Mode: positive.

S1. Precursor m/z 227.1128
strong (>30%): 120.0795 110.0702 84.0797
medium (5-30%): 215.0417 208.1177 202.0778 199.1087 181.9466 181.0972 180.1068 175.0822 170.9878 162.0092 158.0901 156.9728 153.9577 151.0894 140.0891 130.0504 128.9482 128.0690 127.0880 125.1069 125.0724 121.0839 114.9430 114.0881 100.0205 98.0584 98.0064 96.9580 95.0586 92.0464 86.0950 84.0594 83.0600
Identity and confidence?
Composition C9H15N4O3+; not identified further. A better scan would help confirm this. Elutes at 59 s.

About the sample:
Source given for the study: multiple bacteria species
Instrument: maXis
Preparation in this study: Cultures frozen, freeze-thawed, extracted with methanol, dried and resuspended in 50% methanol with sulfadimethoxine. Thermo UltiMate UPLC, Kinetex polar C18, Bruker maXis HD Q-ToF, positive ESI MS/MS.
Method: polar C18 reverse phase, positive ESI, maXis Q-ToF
Material: bacterial culture
Medium: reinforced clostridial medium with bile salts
Strain: Veillonella sp. 3_1_44
Extract: methanol
Time: 72 h anaerobic incubation
Study: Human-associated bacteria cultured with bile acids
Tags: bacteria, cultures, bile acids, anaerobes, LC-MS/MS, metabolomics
